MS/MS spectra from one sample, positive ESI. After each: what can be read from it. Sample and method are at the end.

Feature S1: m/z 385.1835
385.183 (18, precursor), 255.120 (24, C11H20NaO5+), 237.110 (19, C11H18NaO4+), 197.079 (28, C8H14NaO4+), 195.100 (20, C9H16NaO3+), 181.084 (20, C8H14NaO3+), 177.089 (45, C9H14NaO2+), 169.086 (16, C9H13O3+), 139.073 (30, C6H12NaO2+), 137.096 (27, C9H13O+), 137.058 (57, C6H10NaO2+), 133.102 (16, C10H13+), 123.081 (76), 123.042 (100, C5H8NaO2+), 121.101 (23), 121.063 (18, C6H10NaO+), 115.076 (16, C6H11O2+), 113.060 (26, C6H9O2+), 111.081 (16, C7H11O+), 109.101 (20, C8H13+), 109.065 (32, C7H9O+), 107.086 (25, C8H11+), 101.060 (16, C5H9O2+), 99.044 (43, C5H7O2+), 97.065 (53, C6H9O+), 95.086 (28, C7H11+), 85.029 (43, C4H5O2+), 74.097 (44)
ID: Ion formula probably C17H30NaO8+. Retention time: 230 s.

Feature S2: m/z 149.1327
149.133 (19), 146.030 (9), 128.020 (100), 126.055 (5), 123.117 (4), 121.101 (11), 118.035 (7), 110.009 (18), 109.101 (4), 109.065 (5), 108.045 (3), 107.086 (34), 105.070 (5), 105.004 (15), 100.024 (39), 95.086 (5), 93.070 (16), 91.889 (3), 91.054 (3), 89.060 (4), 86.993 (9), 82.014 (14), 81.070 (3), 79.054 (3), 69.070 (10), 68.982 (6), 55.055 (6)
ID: Ion formula C11H17+; adduct and structure open. Some main peaks are unassigned, so the spectrum may be mixed. Retention time: 230 s.

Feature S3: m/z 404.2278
169.086 (17, C9H13O3+), 141.092 (17, C8H13O2+), 139.112 (15, C9H15O+), 139.076 (21, C8H11O2+), 137.096 (25, C9H13O+), 125.097 (15, C8H13O+), 125.060 (13, C7H9O2+), 123.117 (14, C9H15+), 123.081 (68), 121.101 (27), 115.076 (28, C6H11O2+), 113.060 (40, C6H9O2+), 111.081 (35, C7H11O+), 111.044 (16, C6H7O2+), 109.101 (23, C8H13+), 109.065 (29, C7H9O+), 107.086 (18, C8H11+), 101.060 (48, C5H9O2+), 99.081 (25, C6H11O+), 99.044 (77, C5H7O2+), 97.065 (100, C6H9O+), 95.086 (36, C7H11+), 85.029 (14, C4H5O2+), 74.097 (18), 69.070 (14, C5H9+), 59.050 (21, C3H7O+), 57.034 (13, C3H5O+), 55.055 (20, C4H7+)
ID: Likely formula C19H30O8 ([M+NH4]+, ion C19H34NO8+). Retention time: 230 s.

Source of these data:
Source: Mus musculus
Mass spectrometer: Q Exactive
Material: feces
Treatment: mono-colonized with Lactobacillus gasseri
Study: Mono-Colonized GF Reporter Mice
Tags: Germ-free, Mouse
